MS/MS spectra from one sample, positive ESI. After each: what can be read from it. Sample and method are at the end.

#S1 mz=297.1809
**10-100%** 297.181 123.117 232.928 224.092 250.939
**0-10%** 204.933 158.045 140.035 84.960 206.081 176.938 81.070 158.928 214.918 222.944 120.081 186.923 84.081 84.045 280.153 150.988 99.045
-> Best ion formula, uncertain: C15H25N2O4+. The call may need more than this one scan. Estimated probability 0.79. Retention time: 2.0 min.
Peak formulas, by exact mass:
m/z 297.181 C15H25N2O4+ (precursor)
m/z 224.092 C11H14NO4+ (C4H11N lost)
m/z 158.045 C6H8NO4+ (C9H17N lost)
m/z 140.035 C6H6NO3+ (C9H19NO lost)
m/z 123.117 C9H15+ (C6H10N2O4 lost)
m/z 81.070 C6H9+

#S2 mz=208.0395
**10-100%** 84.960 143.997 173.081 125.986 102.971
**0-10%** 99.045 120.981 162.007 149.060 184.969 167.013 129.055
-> Probably not a sample metabolite as such: calcium adduct ion, CaC7H10N3O2+. Estimated probability 0.80. Retention time: 2.1 min.

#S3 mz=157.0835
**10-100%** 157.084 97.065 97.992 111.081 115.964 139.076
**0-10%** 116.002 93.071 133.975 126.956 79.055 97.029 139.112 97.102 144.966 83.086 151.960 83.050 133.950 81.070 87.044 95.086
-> Fragments with one fitting formula: 97.029 C5H5O2+, 87.044 C4H7O2+, 83.050 C5H7O+. Formula: undetermined. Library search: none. Retention time: 2.3 min.

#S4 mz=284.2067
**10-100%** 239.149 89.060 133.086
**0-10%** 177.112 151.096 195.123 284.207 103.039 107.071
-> Tentatively 3,6,9,12,15-Pentaoxaheptadecan-1-ol, CCOCCOCCOCCOCCOCCO (C12H26O6, [M+NH4]+). Likely class: Organooxygen compounds. Estimated probability 0.55. Retention time: 2.5 min.
Possible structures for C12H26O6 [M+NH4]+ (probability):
3,6,9,12,15-Pentaoxaheptadecan-1-ol, CCOCCOCCOCCOCCOCCO (0.55)
something else (0.45)
Peak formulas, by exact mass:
m/z 284.207 C12H30NO6+ (precursor)
m/z 239.149 C10H23O6+ (C2H7N lost)
m/z 151.096 C6H15O4+ (C6H15NO2 lost)
m/z 133.086 C6H13O3+ (C6H17NO3 lost)
m/z 89.060 C4H9O2+ (C8H21NO4 lost)

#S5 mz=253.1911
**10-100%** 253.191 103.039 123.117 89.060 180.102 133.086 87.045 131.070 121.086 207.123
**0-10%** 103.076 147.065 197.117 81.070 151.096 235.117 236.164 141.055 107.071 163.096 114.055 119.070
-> Likely formula C14H24N2O2 ([M+H]+, ion C14H25N2O2+). A better scan would help confirm this. Estimated probability 0.87. Retention time: 2.5 min.
Possible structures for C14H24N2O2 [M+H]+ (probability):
CC1CC(=O)N(C2CC(C)(C)NC(C)(C)C2)C1=O (0.31)
1-(2,2,6,6-tetramethylpiperidin-4-yl)piperidine-2,6-dione, CC1(C)CC(N2C(=O)CCCC2=O)CC(C)(C)N1 (0.13)
something else (0.56)
Peak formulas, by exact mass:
m/z 253.191 C14H25N2O2+ (precursor)
m/z 180.102 C10H14NO2+ (C4H11N lost)
m/z 123.117 C9H15+ (C5H10N2O2 lost)
m/z 103.076 C5H11O2+ (C9H14N2 lost)
m/z 87.045 C4H7O2+ (C10H18N2 lost)
m/z 81.070 C6H9+ (C8H16N2O2 lost)

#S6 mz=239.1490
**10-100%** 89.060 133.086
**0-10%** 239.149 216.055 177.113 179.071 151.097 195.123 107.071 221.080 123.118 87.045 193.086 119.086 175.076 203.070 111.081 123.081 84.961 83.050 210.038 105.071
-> Likely pentaethylene glycol, OCCOCCOCCOCCOCCO (C10H22O6, [M+H]+). Likely class: Organooxygen compounds. Estimated probability 0.89. Retention time: 2.6 min.
Possible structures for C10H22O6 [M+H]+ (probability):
pentaethylene glycol, OCCOCCOCCOCCOCCO (0.89)
something else (0.11)
Peak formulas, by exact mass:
m/z 239.149 C10H23O6+ (precursor)
m/z 177.113 C8H17O4+ (C2H6O2 lost)
m/z 133.086 C6H13O3+ (C4H10O3 lost)
m/z 89.060 C4H9O2+ (C6H14O4 lost)

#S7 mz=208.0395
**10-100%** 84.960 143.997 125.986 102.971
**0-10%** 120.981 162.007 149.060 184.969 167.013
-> Probably not a sample metabolite as such: calcium adduct ion, CaC7H10N3O2+. Estimated probability 0.80. Retention time: 2.6 min.

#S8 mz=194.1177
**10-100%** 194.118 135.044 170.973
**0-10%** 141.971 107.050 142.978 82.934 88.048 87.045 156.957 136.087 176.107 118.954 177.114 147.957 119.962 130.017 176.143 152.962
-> The ion is C11H16NO2+. A better scan would help confirm this. Estimated probability 0.97. Retention time: 2.7 min.
Peak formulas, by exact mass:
m/z 194.118 C11H16NO2+ (precursor)
m/z 135.044 C8H7O2+ (C3H9N lost)
m/z 107.050 C7H7O+ (C4H9NO lost)

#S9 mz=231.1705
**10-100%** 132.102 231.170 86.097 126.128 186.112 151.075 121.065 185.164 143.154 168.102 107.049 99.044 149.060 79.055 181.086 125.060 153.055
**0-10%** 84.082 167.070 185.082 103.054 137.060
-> Likely formula C11H22N2O3 ([M+H]+, ion C11H23N2O3+). Likely class: Carboxylic acids and derivatives. A better scan would help confirm this. Estimated probability 0.92. Retention time: 2.7 min.
Possible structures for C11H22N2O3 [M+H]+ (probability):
Valylleucine, CC(C)CC(NC(=O)C(N)C(C)C)C(=O)O (0.23)
ValylIsoleucine, CCC(C)C(NC(=O)C(N)C(C)C)C(=O)O (0.10)
Leucylvaline, CC(C)CC(N)C(=O)NC(C(=O)O)C(C)C (0.04)
something else (0.63)
Peak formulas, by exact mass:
m/z 231.170 C11H23N2O3+ (precursor)
m/z 186.112 C9H16NO3+ (C2H7N lost)
m/z 168.102 C9H14NO2+ (C2H9NO lost)
m/z 143.154 C8H19N2+ (C3H4O3 lost)
m/z 132.102 C6H14NO2+ (C5H9NO lost)
m/z 126.128 C8H16N+ (C3H7NO3 lost)
m/z 125.060 C7H9O2+ (C4H14N2O lost)
m/z 121.065 C8H9O+ (C3H14N2O2 lost)
m/z 107.049 C7H7O+ (C4H16N2O2 lost)
m/z 103.054 C8H7+ (C3H16N2O3 lost)
m/z 99.044 C5H7O2+ (C6H16N2O lost)
m/z 86.097 C5H12N+ (C6H11NO3 lost)
m/z 84.082 C5H10N+ (C6H13NO3 lost)
m/z 79.055 C6H7+ (C5H16N2O3 lost)

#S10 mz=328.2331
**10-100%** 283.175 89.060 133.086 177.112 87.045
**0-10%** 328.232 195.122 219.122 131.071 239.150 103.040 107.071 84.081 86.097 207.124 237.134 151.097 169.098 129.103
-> Tentatively CCOCCOCCOCCOCCOCCOCCO (C14H30O7, [M+NH4]+). Likely class: Organooxygen compounds. Estimated probability 0.62. Retention time: 2.8 min.
Possible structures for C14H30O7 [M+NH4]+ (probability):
CCOCCOCCOCCOCCOCCOCCO (0.62)
something else (0.38)
Peak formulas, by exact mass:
m/z 328.232 C14H34NO7+ (precursor)
m/z 283.175 C12H27O7+ (C2H7N lost)
m/z 195.122 C8H19O5+ (C6H15NO2 lost)
m/z 177.112 C8H17O4+ (C6H17NO3 lost)
m/z 133.086 C6H13O3+ (C8H21NO4 lost)
m/z 89.060 C4H9O2+
m/z 87.045 C4H7O2+

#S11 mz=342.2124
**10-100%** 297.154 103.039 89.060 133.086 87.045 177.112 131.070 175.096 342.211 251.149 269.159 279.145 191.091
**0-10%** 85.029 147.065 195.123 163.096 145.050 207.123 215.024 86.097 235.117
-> Tentatively CCOC(=O)COCCOCCOCCOCCOCCO or a related isomer (C14H28O8, [M+NH4]+). Estimated probability 0.51. Retention time: 3.0 min.
Possible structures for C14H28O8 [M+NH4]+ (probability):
CCOC(=O)COCCOCCOCCOCCOCCO (0.42)
something else (0.58)
Peak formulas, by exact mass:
m/z 342.211 C14H32NO8+ (precursor)
m/z 297.154 C12H25O8+ (C2H7N lost)
m/z 279.145 C12H23O7+ (C2H9NO lost)
m/z 207.123 C9H19O5+ (C5H13NO3 lost)
m/z 195.123 C8H19O5+ (C6H13NO3 lost)
m/z 177.112 C8H17O4+ (C6H15NO4 lost)
m/z 175.096 C8H15O4+ (C6H17NO4 lost)
m/z 163.096 C7H15O4+ (C7H17NO4 lost)
m/z 147.065 C6H11O4+ (C8H21NO4 lost)
m/z 145.050 C6H9O4+ (C8H23NO4 lost)
m/z 133.086 C6H13O3+
m/z 131.070 C6H11O3+
m/z 103.039 C4H7O3+
m/z 89.060 C4H9O2+
m/z 87.045 C4H7O2+
m/z 85.029 C4H5O2+

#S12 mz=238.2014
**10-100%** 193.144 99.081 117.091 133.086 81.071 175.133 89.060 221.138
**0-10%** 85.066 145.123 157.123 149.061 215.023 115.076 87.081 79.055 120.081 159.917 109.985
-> Best ion formula, uncertain: C11H28NO4+. The call may need more than this one scan. Estimated probability 0.65. Retention time: 3.1 min.
Peak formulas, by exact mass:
m/z 193.144 C9H21O4+ (C2H7N lost)
m/z 175.133 C9H19O3+ (C2H9NO lost)
m/z 157.123 C9H17O2+ (C2H11NO2 lost)
m/z 145.123 C8H17O2+ (C3H11NO2 lost)
m/z 117.091 C6H13O2+ (C5H15NO2 lost)
m/z 99.081 C6H11O+ (C5H17NO3 lost)
m/z 89.060 C4H9O2+ (C7H19NO2 lost)
m/z 85.066 C5H9O+ (C6H19NO3 lost)
m/z 81.071 C6H9+ (C5H19NO4 lost)

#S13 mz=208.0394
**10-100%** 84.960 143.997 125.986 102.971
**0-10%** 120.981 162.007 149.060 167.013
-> Probably not a sample metabolite as such: calcium adduct ion, CaC7H10N3O2+. Estimated probability 0.80. Retention time: 3.3 min.

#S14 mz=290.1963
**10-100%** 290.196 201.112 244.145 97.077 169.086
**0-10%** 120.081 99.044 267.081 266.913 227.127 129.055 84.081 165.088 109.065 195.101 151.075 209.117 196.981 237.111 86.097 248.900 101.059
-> Best ion formula, uncertain: C14H28NO5+. Retention time: 3.5 min.

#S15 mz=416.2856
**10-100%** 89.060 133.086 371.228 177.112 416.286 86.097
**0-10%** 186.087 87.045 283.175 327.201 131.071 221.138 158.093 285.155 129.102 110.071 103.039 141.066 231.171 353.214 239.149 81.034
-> Likely formula C18H38O9 ([M+NH4]+, ion C18H42NO9+). Likely class: Organooxygen compounds. Estimated probability 0.82. Retention time: 3.5 min.
Possible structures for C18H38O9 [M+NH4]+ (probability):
3,6,9,12,15,18,21,24-octaoxahexacosan-1-ol, CCOCCOCCOCCOCCOCCOCCOCCOCCO (0.41)
something else (0.59)
Peak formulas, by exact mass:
m/z 416.286 C18H42NO9+ (precursor)
m/z 371.228 C16H35O9+ (C2H7N lost)
m/z 327.201 C14H31O8+ (C4H11NO lost)
m/z 283.175 C12H27O7+ (C6H15NO2 lost)
m/z 177.112 C8H17O4+
m/z 133.086 C6H13O3+
m/z 131.071 C6H11O3+
m/z 89.060 C4H9O2+
m/z 87.045 C4H7O2+

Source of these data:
Source: Pseudo-nitzschia antarctica
MS platform: Q Exactive
Method: Q Exactive, positive mode, top5 DDA
Material: cell extract
Extract: 20% methanol
Data set: Pseudonitzschia Cell Extracts 191228
Accession: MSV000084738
